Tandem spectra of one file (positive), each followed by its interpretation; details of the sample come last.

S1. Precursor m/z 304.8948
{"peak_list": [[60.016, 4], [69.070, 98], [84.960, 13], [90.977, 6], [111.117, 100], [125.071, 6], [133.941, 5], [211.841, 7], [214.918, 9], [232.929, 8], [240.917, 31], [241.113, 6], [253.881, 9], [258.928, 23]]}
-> Likely inorganic or metal-containing ion. This scan alone may not settle the call. Retention time: 1.3 min.

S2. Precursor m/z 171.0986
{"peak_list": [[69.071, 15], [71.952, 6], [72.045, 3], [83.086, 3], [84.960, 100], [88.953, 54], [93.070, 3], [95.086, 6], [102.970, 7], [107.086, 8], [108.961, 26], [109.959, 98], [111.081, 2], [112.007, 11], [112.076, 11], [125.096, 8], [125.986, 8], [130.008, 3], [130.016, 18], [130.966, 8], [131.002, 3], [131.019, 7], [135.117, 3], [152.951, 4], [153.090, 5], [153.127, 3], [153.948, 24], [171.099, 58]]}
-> Best ion formula, uncertain: C7H16NaO3+. Another ion of the same compound would help confirm this. Much of the strong signal is not assigned to this ion. Retention time: 1.3 min.

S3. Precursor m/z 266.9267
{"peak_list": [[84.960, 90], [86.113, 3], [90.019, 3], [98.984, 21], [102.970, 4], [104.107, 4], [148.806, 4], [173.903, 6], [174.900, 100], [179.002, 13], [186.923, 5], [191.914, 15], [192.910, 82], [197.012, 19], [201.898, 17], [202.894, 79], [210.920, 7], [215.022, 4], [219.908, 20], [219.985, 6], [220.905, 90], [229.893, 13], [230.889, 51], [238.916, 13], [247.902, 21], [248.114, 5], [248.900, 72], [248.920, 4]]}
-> Likely inorganic or metal-containing ion. Retention time: 1.3 min.

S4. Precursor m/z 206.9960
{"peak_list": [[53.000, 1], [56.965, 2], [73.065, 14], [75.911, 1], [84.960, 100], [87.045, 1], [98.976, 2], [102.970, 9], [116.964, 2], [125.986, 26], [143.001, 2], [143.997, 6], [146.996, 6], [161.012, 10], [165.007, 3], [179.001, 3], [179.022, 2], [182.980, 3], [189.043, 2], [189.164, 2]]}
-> Likely metal adduct ion. Retention time: 1.3 min.

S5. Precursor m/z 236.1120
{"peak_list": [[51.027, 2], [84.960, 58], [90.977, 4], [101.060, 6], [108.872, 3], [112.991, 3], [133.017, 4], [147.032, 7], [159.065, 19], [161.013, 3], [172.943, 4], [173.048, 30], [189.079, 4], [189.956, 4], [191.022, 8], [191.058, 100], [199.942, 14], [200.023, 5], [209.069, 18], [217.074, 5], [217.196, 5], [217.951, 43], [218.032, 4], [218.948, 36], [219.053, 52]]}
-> C9H18NO6+; most likely C9H14O6 as [M+NH4]+. No structure assigned. Much of the strong signal is not assigned to this ion. Retention time: 1.3 min.

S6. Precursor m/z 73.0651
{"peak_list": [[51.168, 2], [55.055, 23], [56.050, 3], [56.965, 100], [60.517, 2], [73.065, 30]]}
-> Best ion formula, uncertain: C4H9O+. May be an in-source fragment. Much of the strong signal is not assigned to this ion. Retention time: 1.3 min.

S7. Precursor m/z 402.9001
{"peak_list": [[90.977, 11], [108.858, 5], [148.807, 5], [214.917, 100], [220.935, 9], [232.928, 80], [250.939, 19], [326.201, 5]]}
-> Likely inorganic or metal-containing ion. Retention time: 1.3 min.

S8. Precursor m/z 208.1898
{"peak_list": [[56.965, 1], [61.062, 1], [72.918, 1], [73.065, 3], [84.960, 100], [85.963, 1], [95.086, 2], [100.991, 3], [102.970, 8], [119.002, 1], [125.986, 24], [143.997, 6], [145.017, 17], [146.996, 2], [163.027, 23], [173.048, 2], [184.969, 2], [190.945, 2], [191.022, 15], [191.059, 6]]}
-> Best ion formula, uncertain: C10H26NO3+. This scan alone may not settle the call. Much of the strong signal is not assigned to this ion. Retention time: 1.3 min.

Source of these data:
Listed for the study as a whole: Bacteria, Fungi
MS platform: Q Exactive Plus
Preparation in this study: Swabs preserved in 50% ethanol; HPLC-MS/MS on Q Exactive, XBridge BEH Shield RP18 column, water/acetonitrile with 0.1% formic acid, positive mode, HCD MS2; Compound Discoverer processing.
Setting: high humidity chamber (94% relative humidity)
Material: building material coupon swab
Study: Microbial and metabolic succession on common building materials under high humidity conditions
Keywords: metabolomics, built environment
